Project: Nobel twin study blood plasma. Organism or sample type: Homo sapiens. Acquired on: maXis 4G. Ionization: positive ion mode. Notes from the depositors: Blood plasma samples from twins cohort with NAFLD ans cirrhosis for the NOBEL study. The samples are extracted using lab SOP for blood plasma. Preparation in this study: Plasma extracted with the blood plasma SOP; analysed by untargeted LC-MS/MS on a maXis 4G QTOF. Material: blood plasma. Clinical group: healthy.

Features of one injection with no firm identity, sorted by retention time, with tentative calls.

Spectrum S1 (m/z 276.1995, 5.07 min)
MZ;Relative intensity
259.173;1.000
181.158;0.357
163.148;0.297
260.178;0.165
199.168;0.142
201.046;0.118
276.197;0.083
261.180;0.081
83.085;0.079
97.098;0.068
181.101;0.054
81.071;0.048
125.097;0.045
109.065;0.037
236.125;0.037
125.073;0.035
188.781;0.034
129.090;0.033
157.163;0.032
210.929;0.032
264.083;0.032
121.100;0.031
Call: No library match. Formula: undetermined. Precursor loses NH3 to 259.173. By mass alone: 83.085 C6H11+.

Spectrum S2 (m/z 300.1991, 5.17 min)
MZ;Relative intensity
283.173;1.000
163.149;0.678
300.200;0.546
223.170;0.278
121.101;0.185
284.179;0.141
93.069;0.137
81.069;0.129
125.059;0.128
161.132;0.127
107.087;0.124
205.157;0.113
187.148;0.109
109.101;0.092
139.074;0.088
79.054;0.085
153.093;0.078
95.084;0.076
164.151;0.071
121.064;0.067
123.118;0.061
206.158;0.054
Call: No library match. Formula: undetermined. By mass alone: 121.101 C9H13+, 109.101 C8H13+, 93.069 C7H9+, 81.069 C6H9+, 79.054 C6H7+.

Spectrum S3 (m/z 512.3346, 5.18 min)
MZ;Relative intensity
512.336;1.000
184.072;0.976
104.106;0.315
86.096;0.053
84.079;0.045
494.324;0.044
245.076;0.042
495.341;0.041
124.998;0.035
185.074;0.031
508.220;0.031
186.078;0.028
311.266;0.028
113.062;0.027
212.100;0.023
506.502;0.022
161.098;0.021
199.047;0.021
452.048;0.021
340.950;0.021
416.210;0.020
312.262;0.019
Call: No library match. Formula: undetermined. By mass alone: 104.106 C5H14NO+, 86.096 C5H12N+.

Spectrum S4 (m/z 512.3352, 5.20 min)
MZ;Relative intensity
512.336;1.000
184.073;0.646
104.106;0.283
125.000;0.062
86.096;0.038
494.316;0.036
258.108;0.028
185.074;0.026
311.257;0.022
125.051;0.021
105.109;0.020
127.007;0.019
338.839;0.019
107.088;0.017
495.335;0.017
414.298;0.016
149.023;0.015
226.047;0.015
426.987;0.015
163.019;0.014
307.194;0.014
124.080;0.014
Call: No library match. Formula: undetermined. By mass alone: 104.106 C5H14NO+, 86.096 C5H12N+.

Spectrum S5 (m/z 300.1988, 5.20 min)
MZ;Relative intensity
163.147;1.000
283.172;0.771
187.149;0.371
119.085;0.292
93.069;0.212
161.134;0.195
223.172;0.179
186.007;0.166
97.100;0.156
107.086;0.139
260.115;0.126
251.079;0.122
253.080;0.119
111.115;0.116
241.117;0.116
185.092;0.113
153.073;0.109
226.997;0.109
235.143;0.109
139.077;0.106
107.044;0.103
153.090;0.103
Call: Ion formula probably C16H30NO2S+. (p = 0.79).
Annotated peaks: 283.172: C16H27O2S+ (loss of NH3); 163.147: C12H19+ (loss of C4H11NO2S); 153.090: C9H13O2+ (loss of C7H17NS); 153.073: C9H13S+ (loss of C7H17NO2); 119.085: C9H11+ (loss of C7H19NO2S); 97.100: C7H13+; 93.069: C7H9+

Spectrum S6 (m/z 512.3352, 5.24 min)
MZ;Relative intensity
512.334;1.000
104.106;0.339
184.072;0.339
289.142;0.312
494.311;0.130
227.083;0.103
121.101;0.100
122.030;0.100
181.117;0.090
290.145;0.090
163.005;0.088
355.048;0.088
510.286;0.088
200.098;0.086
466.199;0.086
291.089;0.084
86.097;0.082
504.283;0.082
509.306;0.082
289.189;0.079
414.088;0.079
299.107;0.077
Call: Ion formula probably C24H51NO8P+.

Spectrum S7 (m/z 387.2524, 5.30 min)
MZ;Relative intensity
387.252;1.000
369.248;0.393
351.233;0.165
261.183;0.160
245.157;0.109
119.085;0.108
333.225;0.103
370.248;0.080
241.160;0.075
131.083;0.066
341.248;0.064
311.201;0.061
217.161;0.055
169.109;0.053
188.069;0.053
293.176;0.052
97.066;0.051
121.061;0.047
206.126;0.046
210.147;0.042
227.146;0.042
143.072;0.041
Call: Ion formula probably C24H35O4+.

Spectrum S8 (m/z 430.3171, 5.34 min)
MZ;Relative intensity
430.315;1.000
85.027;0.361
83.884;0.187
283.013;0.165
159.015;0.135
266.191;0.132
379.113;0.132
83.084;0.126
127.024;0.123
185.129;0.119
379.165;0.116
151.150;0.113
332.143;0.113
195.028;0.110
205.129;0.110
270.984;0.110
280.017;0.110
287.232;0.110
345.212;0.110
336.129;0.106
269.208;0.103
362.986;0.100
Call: Ion formula probably C23H44NO6+. A better scan would help confirm this.

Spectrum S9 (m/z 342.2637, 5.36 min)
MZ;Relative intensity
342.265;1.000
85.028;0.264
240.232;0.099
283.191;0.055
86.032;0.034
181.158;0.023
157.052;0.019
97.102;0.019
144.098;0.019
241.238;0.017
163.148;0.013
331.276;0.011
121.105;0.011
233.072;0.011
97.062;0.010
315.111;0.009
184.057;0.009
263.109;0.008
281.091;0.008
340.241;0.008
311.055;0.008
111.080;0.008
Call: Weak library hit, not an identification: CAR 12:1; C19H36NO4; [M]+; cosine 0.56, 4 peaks. Formula candidates: C19H36NO4+ (41% of fragment height). Assuming C19H36NO4+: fragment formulas: 240.232 C15H30NO+, 181.158 C12H21O+, 163.148 C12H19+, 85.028 C4H5O2+.

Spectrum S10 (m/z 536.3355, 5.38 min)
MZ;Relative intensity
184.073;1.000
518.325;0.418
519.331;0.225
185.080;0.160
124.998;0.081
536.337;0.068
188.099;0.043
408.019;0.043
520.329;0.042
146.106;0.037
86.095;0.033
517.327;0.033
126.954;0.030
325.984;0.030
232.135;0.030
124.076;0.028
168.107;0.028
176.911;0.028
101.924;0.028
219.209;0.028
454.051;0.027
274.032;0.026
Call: Likely formula C26H50NO8P ([M+H]+, ion C26H51NO8P+). A better scan would help confirm this. (p = 0.85).
Annotated peaks: 536.337: C26H51NO8P+ precursor; 185.080: C9H13O4+; 184.073: C5H15NO4P+; 124.998: C2H6O4P+

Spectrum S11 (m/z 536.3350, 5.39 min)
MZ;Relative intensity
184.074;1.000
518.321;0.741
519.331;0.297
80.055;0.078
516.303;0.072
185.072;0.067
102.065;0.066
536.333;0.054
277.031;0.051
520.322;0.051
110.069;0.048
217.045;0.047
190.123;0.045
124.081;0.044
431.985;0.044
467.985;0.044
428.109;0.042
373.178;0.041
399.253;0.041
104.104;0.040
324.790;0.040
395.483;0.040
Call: Composition C26H51NO8P+; not identified further. Class: Glycerophospholipids. A better scan would help confirm this. (p = 0.97).
Annotated peaks: 536.333: C26H51NO8P+ precursor; 518.321: C26H49NO7P+ (loss of H2O)

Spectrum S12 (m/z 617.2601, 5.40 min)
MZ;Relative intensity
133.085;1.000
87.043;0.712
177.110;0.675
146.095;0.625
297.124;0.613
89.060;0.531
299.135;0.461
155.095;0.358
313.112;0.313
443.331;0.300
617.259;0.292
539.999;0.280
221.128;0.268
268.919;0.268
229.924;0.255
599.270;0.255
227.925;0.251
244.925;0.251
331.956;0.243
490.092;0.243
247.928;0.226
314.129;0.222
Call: Ion formula probably C33H37N4O8+. A better scan would help confirm this. (p = 0.83).
Annotated peaks: 617.259: C33H37N4O8+ precursor; 314.129: C22H18O2+•; 313.112: C12H17N4O6+; 299.135: C14H21NO6+•; 297.124: C20H15N3+•; 221.128: C12H17N2O2+; 146.095: C10H12N+; 87.043: C4H7O2+

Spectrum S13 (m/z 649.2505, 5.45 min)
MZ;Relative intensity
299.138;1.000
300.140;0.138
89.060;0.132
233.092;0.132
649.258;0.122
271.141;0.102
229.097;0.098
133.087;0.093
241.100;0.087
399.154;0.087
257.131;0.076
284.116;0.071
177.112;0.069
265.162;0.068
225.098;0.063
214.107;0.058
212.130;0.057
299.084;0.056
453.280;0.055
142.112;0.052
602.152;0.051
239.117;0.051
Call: Ion formula probably C36H38N2NaO8+. The call may need more than this one scan. (p = 0.64).
Annotated peaks: 271.141: C14H20N2NaO2+; 257.131: C20H17+; 241.100: C19H13+; 239.117: C15H15N2O+; 233.092: C15H14NaO+; 225.098: C12H14N2NaO+; 214.107: C10H16NO4+
Structure candidates for C18H19NO4 [2M+Na]+, most likely first: Coumarin 314, CCOC(=O)c1cc2cc3c4c(c2oc1=O)CCCN4CCC3 0.30; none of these 0.70

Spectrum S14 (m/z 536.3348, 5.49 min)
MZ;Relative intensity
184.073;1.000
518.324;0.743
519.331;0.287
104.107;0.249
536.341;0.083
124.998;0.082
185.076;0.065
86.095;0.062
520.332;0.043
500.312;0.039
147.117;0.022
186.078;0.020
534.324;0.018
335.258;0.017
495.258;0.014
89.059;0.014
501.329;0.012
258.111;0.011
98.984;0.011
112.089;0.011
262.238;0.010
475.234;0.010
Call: Likely formula C26H50NO8P ([M+H]+, ion C26H51NO8P+). Class: Glycerophospholipids. (p = 0.81).
Annotated peaks: 184.073: C5H15NO4P+; 124.998: C2H6O4P+; 104.107: C5H14NO+

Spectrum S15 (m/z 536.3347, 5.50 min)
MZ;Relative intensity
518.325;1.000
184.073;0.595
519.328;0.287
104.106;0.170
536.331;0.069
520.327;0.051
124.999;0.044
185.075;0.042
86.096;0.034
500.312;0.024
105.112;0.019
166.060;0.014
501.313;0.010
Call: Ion formula probably C26H51NO8P+.

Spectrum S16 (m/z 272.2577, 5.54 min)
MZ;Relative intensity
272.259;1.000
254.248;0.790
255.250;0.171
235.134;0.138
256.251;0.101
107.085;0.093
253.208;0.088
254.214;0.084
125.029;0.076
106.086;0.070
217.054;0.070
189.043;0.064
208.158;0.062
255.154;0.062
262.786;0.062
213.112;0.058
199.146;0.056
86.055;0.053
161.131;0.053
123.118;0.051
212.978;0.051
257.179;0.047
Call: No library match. Formula candidates: C16H34NO2+ (24% of fragment height). If right, neutral C16H33NO2, [M+H]+. Assuming C16H34NO2+: peaks explained: 254.248 C16H32NO+, 107.085 C8H11+, 106.086 C4H12NO2+.

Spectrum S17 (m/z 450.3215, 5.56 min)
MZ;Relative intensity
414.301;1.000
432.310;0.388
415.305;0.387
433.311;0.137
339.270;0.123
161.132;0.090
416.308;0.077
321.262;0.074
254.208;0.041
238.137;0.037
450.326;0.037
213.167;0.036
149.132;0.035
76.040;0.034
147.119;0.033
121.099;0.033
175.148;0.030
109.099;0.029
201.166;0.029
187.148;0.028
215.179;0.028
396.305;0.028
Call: Composition C26H44NO5+; not identified further. A better scan would help confirm this.

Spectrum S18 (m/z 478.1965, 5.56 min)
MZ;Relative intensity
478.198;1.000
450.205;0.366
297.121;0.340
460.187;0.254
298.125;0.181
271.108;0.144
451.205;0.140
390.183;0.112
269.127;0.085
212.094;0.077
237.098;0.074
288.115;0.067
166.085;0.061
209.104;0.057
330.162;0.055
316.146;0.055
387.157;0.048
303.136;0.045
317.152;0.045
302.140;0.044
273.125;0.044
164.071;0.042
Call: Ion formula probably C26H28N3O6+.

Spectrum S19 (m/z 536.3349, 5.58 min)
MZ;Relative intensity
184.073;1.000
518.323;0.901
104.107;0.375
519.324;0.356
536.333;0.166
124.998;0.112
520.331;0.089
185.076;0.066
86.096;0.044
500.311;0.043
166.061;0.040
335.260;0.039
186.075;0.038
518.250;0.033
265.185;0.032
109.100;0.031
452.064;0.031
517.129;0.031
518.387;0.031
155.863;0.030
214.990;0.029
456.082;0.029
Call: Likely formula C26H50NO8P ([M+H]+, ion C26H51NO8P+). A better scan would help confirm this. (p = 0.73).
Annotated peaks: 536.333: C26H51NO8P+ precursor; 518.323: C26H49NO7P+ (loss of H2O); 500.311: C26H47NO6P+ (loss of 2 H2O); 184.073: C5H15NO4P+; 124.998: C2H6O4P+; 104.107: C5H14NO+; 86.096: C5H12N+

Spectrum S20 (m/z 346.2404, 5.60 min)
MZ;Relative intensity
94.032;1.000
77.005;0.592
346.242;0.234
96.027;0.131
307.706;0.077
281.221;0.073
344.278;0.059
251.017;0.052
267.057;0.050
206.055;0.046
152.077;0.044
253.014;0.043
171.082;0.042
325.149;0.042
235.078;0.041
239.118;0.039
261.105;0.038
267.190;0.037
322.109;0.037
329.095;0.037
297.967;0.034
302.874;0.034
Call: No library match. Formula candidates: C18H36NO3S+ (31% of fragment height).

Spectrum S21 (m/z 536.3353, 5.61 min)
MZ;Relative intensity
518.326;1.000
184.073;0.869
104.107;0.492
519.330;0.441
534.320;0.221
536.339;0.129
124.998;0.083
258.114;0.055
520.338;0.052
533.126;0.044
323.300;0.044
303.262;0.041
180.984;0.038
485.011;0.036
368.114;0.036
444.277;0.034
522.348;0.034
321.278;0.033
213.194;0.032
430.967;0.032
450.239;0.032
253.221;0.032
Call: Ion formula probably C26H51NO8P+. Class: Glycerophospholipids. (p = 0.81).
Annotated peaks: 184.073: C5H15NO4P+; 124.998: C2H6O4P+; 104.107: C5H14NO+

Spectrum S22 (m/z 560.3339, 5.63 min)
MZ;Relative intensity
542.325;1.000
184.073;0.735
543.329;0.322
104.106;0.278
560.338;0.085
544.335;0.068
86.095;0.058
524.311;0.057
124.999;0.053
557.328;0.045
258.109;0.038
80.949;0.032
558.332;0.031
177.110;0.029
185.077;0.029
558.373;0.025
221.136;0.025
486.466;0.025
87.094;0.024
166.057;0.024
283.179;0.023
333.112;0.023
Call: Composition C28H51NO8P+; not identified further.
